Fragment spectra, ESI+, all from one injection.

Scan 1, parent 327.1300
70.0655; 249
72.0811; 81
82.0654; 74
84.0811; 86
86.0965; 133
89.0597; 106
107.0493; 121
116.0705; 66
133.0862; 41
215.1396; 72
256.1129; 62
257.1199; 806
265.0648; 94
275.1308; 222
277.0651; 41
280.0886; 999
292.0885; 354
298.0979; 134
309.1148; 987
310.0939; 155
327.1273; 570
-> Fragments with one fitting formula: 116.0705 C5H10NO2+, 107.0493 C7H7O+, 89.0597 C4H9O2+, 86.0965 C5H12N+, 84.0811 C5H10N+, 82.0654 C5H8N+, 72.0811 C4H10N+, 70.0655 C4H8N+. Elutes at 2.0 min.

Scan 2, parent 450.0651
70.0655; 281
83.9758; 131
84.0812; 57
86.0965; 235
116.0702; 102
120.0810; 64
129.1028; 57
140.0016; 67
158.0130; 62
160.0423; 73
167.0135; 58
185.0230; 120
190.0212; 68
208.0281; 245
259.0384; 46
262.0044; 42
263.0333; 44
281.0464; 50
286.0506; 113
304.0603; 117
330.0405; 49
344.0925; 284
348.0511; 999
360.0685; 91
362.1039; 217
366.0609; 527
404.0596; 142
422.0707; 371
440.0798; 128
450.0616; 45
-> Formula candidates: C23H16NO7S+ (score 0.14, explains 89%). Neutral losses: CO to 422.0707, CH2O2 to 404.0596. Fragments with one fitting formula: 129.1028 C6H13N2O+, 120.0810 C8H10N+, 116.0702 C5H10NO2+, 86.0965 C5H12N+, 84.0812 C5H10N+, 70.0655 C4H8N+. Elutes at 2.0 min.

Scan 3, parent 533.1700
70.0656; 65 [C4H8N+]
85.0398; 61 [C3H5N2O+]
86.0968; 46 [C5H12N+]
107.0491; 75 [C7H7O+]
113.0346; 125 [C4H5N2O2+]
114.0373; 120 [C5H8NS+]
116.0707; 53 [C5H10NO2+]
123.0442; 71 [C7H7O2+]
136.0755; 69 [C8H10NO+]
151.0391; 819 [C8H7O3+]
160.0429; 999 [C6H10NO2S+]
162.0557; 120 [C9H8NO2+]
179.0815; 65 [C9H11N2O2+]
190.0499; 204 [C10H8NO3+]
207.0765; 514 [C10H11N2O3+]
217.0611; 92
349.0859; 239 [C16H17N2O5S+ (loss of C8H12N2O3)]
447.3475; 52
-> C24H29N4O8S+; most likely C24H28N4O8S as [M+H]+. No structure assigned. Confidence 0.79. Elutes at 2.0 min.
Chance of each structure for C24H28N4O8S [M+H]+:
- CC1(C)SC(C(NC(=O)C(N)c2ccc(O)cc2)C(=O)NC(C(=O)O)c2ccc(O)cc2)NC1C(=O)O (in silico): 0.21
- other: 0.79

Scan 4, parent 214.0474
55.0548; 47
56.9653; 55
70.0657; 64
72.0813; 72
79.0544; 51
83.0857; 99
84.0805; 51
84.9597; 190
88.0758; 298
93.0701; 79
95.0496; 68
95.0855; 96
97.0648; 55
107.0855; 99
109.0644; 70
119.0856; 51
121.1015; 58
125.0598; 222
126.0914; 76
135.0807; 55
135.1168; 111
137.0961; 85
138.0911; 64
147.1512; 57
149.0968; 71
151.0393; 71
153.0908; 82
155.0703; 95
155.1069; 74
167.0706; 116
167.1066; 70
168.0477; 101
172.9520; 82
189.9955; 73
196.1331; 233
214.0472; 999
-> The ion is C10H9NNaO3+. This ion alone may not settle the call. Elutes at 2.1 min.

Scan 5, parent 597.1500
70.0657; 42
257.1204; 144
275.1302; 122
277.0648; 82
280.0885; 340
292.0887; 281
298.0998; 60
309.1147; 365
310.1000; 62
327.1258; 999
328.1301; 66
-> Formula candidates: C32H25N2O10+ (score 0.08, explains 96%). Elutes at 2.1 min.

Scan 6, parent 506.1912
70.0655; 225 [C4H8N+]
72.0812; 55 [C4H10N+]
84.0808; 69 [C5H10N+]
86.0966; 177 [C5H12N+]
89.0599; 295
114.0374; 48
116.0707; 64 [C5H10NO2+]
119.0728; 251 [C8H9N+•]
120.0806; 47 [C8H10N+]
127.0867; 46 [C6H11N2O+]
133.0862; 175
136.0757; 295 [C8H10NO+]
140.0682; 52
146.0602; 41 [C9H8NO+]
160.0419; 201
235.0936; 64 [C8H15N2O6+]
237.1106; 49
252.1021; 55 [C16H14NO2+]
254.1173; 149 [C16H16NO2+]
269.1284; 338 [C16H17N2O2+]
293.0124; 47
298.1073; 160 [C17H16NO4+]
315.1330; 999 [C17H19N2O4+ (loss of C10H9NO3)]
461.1690; 50 [C26H25N2O6+ (loss of CH3NO)]
478.1978; 112 [C26H28N3O6+ (loss of CO)]
-> C27H28N3O7+; most likely C27H27N3O7 as [M+H]+. No structure assigned. Confidence 0.84. Elutes at 2.1 min.

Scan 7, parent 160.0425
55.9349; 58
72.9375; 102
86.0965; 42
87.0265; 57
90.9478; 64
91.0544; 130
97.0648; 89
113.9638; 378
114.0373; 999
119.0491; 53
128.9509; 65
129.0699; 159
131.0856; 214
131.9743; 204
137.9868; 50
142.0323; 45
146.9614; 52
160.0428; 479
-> C6H10NO2S+; most likely C6H9NO2S as [M+H]+. No structure assigned. Elutes at 2.1 min.

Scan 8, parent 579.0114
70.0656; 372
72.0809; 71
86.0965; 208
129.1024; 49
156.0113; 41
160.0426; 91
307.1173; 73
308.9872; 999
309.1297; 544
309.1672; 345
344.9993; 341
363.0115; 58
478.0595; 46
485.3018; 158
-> Fragments with one fitting formula: 86.0965 C5H12N+, 72.0809 C4H10N+, 70.0656 C4H8N+. Elutes at 2.2 min.

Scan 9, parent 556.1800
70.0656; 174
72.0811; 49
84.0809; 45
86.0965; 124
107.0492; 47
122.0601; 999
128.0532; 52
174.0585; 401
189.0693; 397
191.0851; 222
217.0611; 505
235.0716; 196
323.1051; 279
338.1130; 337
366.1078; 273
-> Fragments with one fitting formula: 122.0601 C7H8NO+, 86.0965 C5H12N+, 70.0656 C4H8N+. Elutes at 2.2 min.

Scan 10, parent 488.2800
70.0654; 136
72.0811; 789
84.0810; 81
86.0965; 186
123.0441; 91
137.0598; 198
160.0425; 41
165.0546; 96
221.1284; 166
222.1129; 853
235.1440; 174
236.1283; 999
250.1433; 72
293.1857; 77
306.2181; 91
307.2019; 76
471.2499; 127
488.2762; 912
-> Formula candidates: C23H42N3O6S+ (score 0.47, explains 96%). Fragments with one fitting formula: 123.0441 C7H7O2+, 86.0965 C5H12N+, 84.0810 C5H10N+, 72.0811 C4H10N+, 70.0654 C4H8N+. Elutes at 2.2 min.

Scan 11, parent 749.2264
69.0451; 56 [C3H5N2+]
107.0489; 90 [C7H7O+]
114.0371; 48 [C5H8NS+]
122.0601; 999 [C7H8NO+]
126.0372; 50 [C6H8NS+]
128.0529; 129 [C6H10NS+]
134.0602; 72 [C8H8NO+]
160.0428; 450 [C6H10NO2S+]
162.0553; 129 [C9H8NO2+]
163.0866; 66 [C9H11N2O+]
174.0584; 400 [C7H12NO2S+]
189.0692; 966
190.0501; 68 [C10H8NO3+]
191.0841; 305 [C7H15N2O2S+]
207.0766; 47 [C10H11N2O3+]
217.0614; 275 [C11H9N2O3+]
229.0645; 140
235.0717; 48
254.0804; 150
275.0662; 59
277.1003; 50
283.1088; 43 [C16H15N2O3+]
295.1102; 63 [C14H19N2O3S+]
305.0946; 65
311.1022; 782
312.1062; 51
321.0897; 48
323.1059; 645
338.1133; 158
339.0967; 191
340.1341; 76
349.0859; 260
366.1086; 187
470.1356; 41
529.1766; 77
-> Tentatively CC1(C)SC(C(NC(=O)C(NC(=O)C(NC(=O)C(N)c2ccc(O)cc2)C2NC(C(=O)O)C(C)(C)S2)c2ccc(O)cc2)C(=O)O)NC1C(=O)O or a related isomer (C32H40N6O11S2, [M+H]+). Confidence 0.50. Elutes at 2.2 min.
Chance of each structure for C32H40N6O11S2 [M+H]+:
- CC1(C)SC(C(NC(=O)C(NC(=O)C(NC(=O)C(N)c2ccc(O)cc2)C2NC(C(=O)O)C(C)(C)S2)c2ccc(O)cc2)C(=O)O)NC1C(=O)O: 0.26
- CC1(C)SC(CNC(=O)C(NC(=O)C(NC(=O)C(NC(=O)O)c2ccc(O)cc2)C2NC(C(=O)O)C(C)(C)S2)c2ccc(O)cc2)NC1C(=O)O (in silico): 0.03
- other: 0.71

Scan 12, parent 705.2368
69.0451; 56 [C3H5N2+]
97.0397; 41 [C4H5N2O+]
107.0491; 79 [C7H7O+]
114.0370; 46 [C5H8NS+]
122.0601; 999 [C7H8NO+]
126.0372; 48 [C6H8NS+]
128.0528; 104 [C6H10NS+]
134.0603; 43 [C8H8NO+]
160.0428; 380 [C6H10NO2S+]
162.0548; 91 [C9H8NO2+]
163.0867; 69 [C9H11N2O+]
174.0585; 418 [C7H12NO2S+]
189.0693; 947
190.0497; 71 [C10H8NO3+]
191.0841; 292 [C7H15N2O2S+]
199.0741; 47
207.0764; 63 [C10H11N2O3+]
217.0613; 261
229.0641; 137
254.0813; 175
275.0662; 42
277.1006; 58
283.1071; 49
295.1107; 59
305.0944; 65
311.1021; 795
321.0891; 45
323.1060; 681
338.1140; 177
339.0974; 180
340.1346; 74
349.0854; 235
366.1087; 169
529.1757; 102
546.2018; 45
556.1861; 43
-> Tentatively CC1(C)SC(CNC(=O)C(NC(=O)C(NC(=O)C(N)c2ccc(O)cc2)C2NC(C(=O)O)C(C)(C)S2)c2ccc(O)cc2)NC1C(=O)O or a related isomer (C31H40N6O9S2, [M+H]+). Confidence 0.51. Elutes at 2.2 min.
Chance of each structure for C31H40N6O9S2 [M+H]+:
- CC1(C)SC(CNC(=O)C(NC(=O)C(NC(=O)C(N)c2ccc(O)cc2)C2NC(C(=O)O)C(C)(C)S2)c2ccc(O)cc2)NC1C(=O)O: 0.38
- other: 0.62

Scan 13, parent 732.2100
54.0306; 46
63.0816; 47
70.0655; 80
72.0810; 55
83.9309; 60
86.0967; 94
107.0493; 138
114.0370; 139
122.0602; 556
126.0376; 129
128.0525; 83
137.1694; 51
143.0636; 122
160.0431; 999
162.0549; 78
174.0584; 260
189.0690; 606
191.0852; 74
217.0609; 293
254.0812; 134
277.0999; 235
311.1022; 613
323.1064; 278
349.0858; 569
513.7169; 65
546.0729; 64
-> Formula candidates: C26H42N3O19S+ (score 0.50, explains 97%); C19H47N3O22PS+ (score 0.49, explains 97%). If right, neutral C26H41N3O19S, [M+H]+. Assuming C26H42N3O19S+: fragments: 546.0729 C12H24N3O19S+, 311.1022 C17H15N2O4+, 217.0609 C11H9N2O3+, 174.0584 C7H12NO2S+, 162.0549 C9H8NO2+, 160.0431 C6H10NO2S+, 143.0636 C6H11N2S+, 128.0525 C6H10NS+, 126.0376 C6H8NS+, 122.0602 C7H8NO+, 114.0370 C5H8NS+, 107.0493 C7H7O+, 86.0967 C5H12N+, 72.0810 C4H10N+, 70.0655 C4H8N+. Elutes at 2.3 min.

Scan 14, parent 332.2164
60.0448; 57 [C2H6NO+]
86.0965; 344 [C5H12N+]
87.0555; 82 [C3H7N2O+]
107.0491; 61 [C7H7O+]
132.1017; 58 [C6H14NO2+]
173.1285; 999 [C8H17N2O2+ (loss of C7H13NO3)]
201.1233; 220 [C9H17N2O3+ (loss of C6H13NO2)]
-> Tentatively Ser-Ile-Leu, CCC(C)C(NC(=O)C(N)CO)C(=O)NC(CC(C)C)C(=O)O or a related isomer (C15H29N3O5, [M+H]+). Confidence 0.51. Elutes at 2.3 min.
Chance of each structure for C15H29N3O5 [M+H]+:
- Ser-Ile-Ile, CCC(C)C(NC(=O)C(NC(=O)C(N)CO)C(C)CC)C(=O)O: 0.16
- Ser-Ile-Leu, CCC(C)C(NC(=O)C(N)CO)C(=O)NC(CC(C)C)C(=O)O: 0.10
- Ser-Leu-Leu, CC(C)CC(NC(=O)C(CC(C)C)NC(=O)C(N)CO)C(=O)O: 0.04
- Ser-Leu-Ile, CCC(C)C(NC(=O)C(CC(C)C)NC(=O)C(N)CO)C(=O)O: 0.04
- other: 0.66

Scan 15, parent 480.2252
60.0452; 56
70.0654; 531
71.0952; 50
72.0812; 340
84.0447; 62
84.0808; 308
86.0966; 681
107.0864; 58 [C8H11+]
110.0710; 130
116.0713; 66
120.0808; 257
122.0608; 85
128.8751; 57
136.0761; 72
139.8616; 62
140.0683; 88
160.0427; 223
209.0808; 75 [C11H13O4+]
217.1179; 69
480.2244; 999 [C24H34NO9+ precursor]
-> Ion formula probably C24H34NO9+. This scan alone may not settle the call. Confidence 0.81. Elutes at 2.4 min.

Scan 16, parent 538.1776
70.0654; 142 [C4H8N+]
72.0811; 86 [C4H10N+]
84.0810; 46 [C5H10N+]
85.0398; 174 [C3H5N2O+]
86.0967; 176 [C5H12N+]
114.0373; 42 [C5H8NS+]
120.0803; 83 [C8H10N+]
128.0527; 189 [C6H10NS+]
146.0631; 41 [C6H12NOS+]
159.0587; 351 [C6H11N2OS+]
160.0429; 246 [C6H10NO2S+]
174.0583; 753 [C7H12NO2S+]
183.0588; 459 [C8H11N2OS+]
258.0894; 40
332.1096; 999
389.1257; 83
-> C23H32N5O6S2+; most likely C23H31N5O6S2 as [M+H]+. No structure assigned. Confidence 0.89. Elutes at 2.5 min.
Chance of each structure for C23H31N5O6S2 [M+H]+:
- CC1(C)SC(CNC(=O)C2N3C(=O)C(NC(=O)C(N)c4ccc(O)cc4)C3SC2(C)C)NC1C(=O)O (in silico): 0.23
- other: 0.77

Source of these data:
Sample origin: Homo sapiens
Instrument: Q Exactive
Study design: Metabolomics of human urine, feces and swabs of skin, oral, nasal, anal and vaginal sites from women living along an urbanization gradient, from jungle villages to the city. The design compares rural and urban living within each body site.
Sample: clinical group: healthy; method: C18 positive ESI, Q Exactive; extract: ethanol-water (9:1); material: feces
Study: Amerindians UrbanizationGradient
